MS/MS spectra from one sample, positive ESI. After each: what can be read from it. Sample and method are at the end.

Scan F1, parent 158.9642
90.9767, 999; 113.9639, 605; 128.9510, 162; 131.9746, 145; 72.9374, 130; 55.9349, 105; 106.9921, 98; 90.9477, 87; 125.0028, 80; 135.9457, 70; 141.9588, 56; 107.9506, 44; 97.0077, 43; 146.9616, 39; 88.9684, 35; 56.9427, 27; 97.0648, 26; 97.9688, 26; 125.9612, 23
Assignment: Likely inorganic or metal-containing ion. A better scan would help confirm this. Estimated probability 0.78. Eluted at 14 s.

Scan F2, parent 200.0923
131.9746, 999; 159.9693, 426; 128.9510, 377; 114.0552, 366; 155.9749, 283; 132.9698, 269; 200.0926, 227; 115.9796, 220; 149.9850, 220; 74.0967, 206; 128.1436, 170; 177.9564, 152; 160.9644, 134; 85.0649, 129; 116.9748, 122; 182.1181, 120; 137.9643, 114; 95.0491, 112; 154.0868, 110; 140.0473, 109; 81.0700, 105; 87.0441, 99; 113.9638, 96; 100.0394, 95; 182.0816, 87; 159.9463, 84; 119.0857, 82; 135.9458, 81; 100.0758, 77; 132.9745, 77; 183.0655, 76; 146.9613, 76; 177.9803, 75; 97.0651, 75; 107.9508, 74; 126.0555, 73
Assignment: Ion formula C9H14NO4+; adduct and structure open. This ion alone may not settle the call. Some main peaks are unassigned, so the spectrum may be mixed. Eluted at 20 s.

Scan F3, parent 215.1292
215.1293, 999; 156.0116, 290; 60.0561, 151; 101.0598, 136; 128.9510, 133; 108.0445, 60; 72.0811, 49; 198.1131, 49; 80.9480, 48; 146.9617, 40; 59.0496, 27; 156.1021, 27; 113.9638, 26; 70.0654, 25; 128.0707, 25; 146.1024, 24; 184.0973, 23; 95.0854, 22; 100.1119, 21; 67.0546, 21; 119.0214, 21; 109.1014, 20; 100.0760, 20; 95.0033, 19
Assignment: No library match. Formula: undetermined. Low-mass fragments fit 109.1014 C8H13+, 101.0598 C5H9O2+, 100.1119 C6H14N+, 95.0854 C7H11+, 67.0546 C5H7+, 59.0496 C3H7O+. Eluted at 20 s.

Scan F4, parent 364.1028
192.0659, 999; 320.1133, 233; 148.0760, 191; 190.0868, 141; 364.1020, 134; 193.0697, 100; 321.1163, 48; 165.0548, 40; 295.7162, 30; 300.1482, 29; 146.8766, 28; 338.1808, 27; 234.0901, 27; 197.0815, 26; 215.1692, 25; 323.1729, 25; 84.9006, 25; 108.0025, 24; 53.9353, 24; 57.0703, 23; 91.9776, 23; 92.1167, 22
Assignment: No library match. Ranked ion formulas (unconfirmed): C17H18NO8+ (score 0.85, explains 55%). Under C17H18NO8+: assigned ions: 320.1133 C16H18NO6+, 192.0659 C10H10NO3+, 190.0868 C11H12NO2+. Precursor loses CO2 to 320.1133. Eluted at 21 s.

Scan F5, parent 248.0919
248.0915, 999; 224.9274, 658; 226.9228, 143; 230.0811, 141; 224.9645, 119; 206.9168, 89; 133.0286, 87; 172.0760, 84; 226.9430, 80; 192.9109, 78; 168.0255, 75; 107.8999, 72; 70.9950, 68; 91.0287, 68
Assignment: Ion formula C13H14NO4+; adduct and structure open. A better scan would help confirm this. Eluted at 21 s.

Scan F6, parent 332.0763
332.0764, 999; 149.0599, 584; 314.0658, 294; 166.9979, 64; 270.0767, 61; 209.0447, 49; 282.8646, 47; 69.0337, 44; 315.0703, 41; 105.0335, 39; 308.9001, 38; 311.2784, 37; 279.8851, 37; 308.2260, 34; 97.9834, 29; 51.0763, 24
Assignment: Ion formula C16H14NO7+; adduct and structure open. A better scan would help confirm this. Estimated probability 0.97. Eluted at 23 s.
Assigned peaks: 69.0337: C4H5O+; 105.0335: C7H5O+; 149.0599: C9H9O2+; 209.0447: C10H9O5+; 270.0767: C15H12NO4+; 314.0658: C16H12NO6+; 332.0764: precursor

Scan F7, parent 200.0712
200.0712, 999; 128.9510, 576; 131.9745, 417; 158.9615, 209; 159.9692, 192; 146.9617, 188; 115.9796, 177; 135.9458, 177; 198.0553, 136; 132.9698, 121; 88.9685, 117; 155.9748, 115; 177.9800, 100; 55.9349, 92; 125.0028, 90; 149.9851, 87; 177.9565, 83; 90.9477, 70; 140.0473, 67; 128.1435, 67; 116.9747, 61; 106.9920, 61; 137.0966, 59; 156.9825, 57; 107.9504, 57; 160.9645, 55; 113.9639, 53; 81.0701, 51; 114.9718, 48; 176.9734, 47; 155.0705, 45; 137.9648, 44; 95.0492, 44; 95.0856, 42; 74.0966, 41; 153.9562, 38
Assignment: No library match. Formula: undetermined. Low-mass fragments fit 137.0966 C9H13O+. Eluted at 27 s.

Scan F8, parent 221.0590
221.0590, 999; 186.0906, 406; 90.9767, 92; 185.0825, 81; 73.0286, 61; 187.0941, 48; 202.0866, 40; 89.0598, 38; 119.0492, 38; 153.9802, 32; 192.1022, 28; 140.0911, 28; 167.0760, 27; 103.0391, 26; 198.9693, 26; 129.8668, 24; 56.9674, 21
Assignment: Ion C10H10ClN4+, likely [M+H]+ of C10H9ClN4; structure open. A better scan would help confirm this. Estimated probability 0.86. Eluted at 72 s.
Assigned peaks: 185.0825: C10H9N4+; 186.0906: C10H10N4+•; 221.0590: precursor
Candidates for C10H9ClN4 [M+H]+, with the chance of each: 4-N-(5-chloropyrimidin-2-yl)benzene-1,4-diamine, Nc1ccc(Nc2ncc(Cl)cn2)cc1: 0.24; Nc1ccc(Nc2nccc(Cl)n2)cc1 (in silico): 0.11; 4-N-(6-chloropyridazin-3-yl)benzene-1,4-diamine, Nc1ccc(Nc2ccc(Cl)nn2)cc1: 0.03; not listed: 0.62

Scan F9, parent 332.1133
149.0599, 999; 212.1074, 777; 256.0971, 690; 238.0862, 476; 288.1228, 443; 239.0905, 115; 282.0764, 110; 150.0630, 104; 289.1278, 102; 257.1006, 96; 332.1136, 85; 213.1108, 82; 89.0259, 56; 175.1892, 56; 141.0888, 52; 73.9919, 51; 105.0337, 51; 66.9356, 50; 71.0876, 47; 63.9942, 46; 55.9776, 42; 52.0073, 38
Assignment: Tentative composition C17H18NO6+. Estimated probability 0.85. Eluted at 76 s.
Assigned peaks: 105.0337: C7H5O+; 149.0599: C9H9O2+; 212.1074: C14H14NO+; 238.0862: C15H12NO2+; 256.0971: C15H14NO3+; 282.0764: C16H12NO4+; 288.1228: C16H18NO4+; 332.1136: precursor

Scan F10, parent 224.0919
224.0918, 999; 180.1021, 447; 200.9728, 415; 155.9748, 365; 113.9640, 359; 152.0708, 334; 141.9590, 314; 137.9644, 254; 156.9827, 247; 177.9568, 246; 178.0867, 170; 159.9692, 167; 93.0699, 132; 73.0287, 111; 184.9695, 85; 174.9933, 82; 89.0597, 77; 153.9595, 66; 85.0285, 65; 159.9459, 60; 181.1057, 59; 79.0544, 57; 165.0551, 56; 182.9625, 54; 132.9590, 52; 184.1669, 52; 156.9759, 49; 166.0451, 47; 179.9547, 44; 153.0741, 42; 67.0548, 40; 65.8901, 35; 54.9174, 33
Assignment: Tentative composition C11H14NO4+. Eluted at 107 s.

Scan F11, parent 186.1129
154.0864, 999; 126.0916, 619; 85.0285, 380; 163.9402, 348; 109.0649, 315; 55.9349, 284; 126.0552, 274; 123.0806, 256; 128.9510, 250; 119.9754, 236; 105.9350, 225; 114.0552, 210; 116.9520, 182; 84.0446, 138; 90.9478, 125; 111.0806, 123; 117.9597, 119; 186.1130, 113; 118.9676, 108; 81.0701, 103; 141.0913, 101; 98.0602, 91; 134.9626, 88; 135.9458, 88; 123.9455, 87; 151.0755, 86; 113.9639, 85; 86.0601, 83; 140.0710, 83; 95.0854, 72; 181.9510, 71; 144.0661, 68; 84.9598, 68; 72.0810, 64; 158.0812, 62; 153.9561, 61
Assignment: Tentative composition C9H16NO3+. This ion alone may not settle the call. Estimated probability 0.52. Eluted at 134 s.
Assigned peaks: 81.0701: C6H9+; 85.0285: C4H5O2+; 95.0854: C7H11+; 109.0649: C7H9O+; 111.0806: C7H11O+; 123.0806: C8H11O+; 141.0913: C8H13O2+; 151.0755: C9H11O2+; 154.0864: C8H12NO2+; 158.0812: C7H12NO3+; 186.1130: precursor

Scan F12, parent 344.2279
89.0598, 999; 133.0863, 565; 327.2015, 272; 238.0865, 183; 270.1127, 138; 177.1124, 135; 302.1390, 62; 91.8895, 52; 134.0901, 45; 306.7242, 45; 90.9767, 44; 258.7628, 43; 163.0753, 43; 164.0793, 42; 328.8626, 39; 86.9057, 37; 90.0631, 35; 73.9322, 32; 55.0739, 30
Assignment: heptaethylene glycol, OCCOCCOCCOCCOCCOCCOCCO; C14H30O8, [M+NH4]+. No standard was run. Likely class: Organooxygen compounds. A better scan would help confirm this. Estimated probability 0.92. Eluted at 137 s.
Assigned peaks: 89.0598: C4H9O2+ from *CCOCCO; 133.0863: C6H13O3+ from *CCOCCOCCO; 163.0753: C10H11O2+; 177.1124: C8H17O4+ from *CCOCCOCCOCCO; 327.2015: C14H31O8+
Candidates for C14H30O8 [M+NH4]+, with the chance of each: heptaethylene glycol, OCCOCCOCCOCCOCCOCCOCCO: 0.92; not listed: 0.08

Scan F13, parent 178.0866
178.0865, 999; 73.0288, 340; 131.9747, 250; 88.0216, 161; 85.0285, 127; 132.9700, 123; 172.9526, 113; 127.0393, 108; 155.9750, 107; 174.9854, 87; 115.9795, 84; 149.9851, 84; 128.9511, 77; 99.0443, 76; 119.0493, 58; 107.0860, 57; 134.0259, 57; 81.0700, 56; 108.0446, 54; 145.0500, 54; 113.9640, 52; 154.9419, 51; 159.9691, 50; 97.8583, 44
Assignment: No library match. Formula: undetermined. Low-mass fragments fit 108.0446 C6H6NO+, 107.0860 C8H11+, 99.0443 C5H7O2+, 85.0285 C4H5O2+, 81.0700 C6H9+, 73.0288 C3H5O2+. Eluted at 140 s.

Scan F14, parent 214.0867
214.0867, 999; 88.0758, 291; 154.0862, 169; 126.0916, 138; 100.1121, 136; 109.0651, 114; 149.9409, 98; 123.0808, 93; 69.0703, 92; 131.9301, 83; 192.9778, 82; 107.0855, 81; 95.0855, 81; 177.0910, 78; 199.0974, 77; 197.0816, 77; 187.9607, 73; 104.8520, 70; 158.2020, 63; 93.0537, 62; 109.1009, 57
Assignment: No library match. Ranked ion formulas (unconfirmed): C13H12NO2+ (score 0.64, explains 46%). Low-mass fragments fit 88.0758 C4H10NO+. Eluted at 152 s.

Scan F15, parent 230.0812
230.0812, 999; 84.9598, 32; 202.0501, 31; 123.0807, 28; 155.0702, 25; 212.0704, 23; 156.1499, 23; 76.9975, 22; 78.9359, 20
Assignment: Tentative composition C13H12NO3+. Eluted at 160 s.

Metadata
MS platform: Q Exactive
Study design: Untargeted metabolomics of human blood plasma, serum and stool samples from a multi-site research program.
Run type: standard
Data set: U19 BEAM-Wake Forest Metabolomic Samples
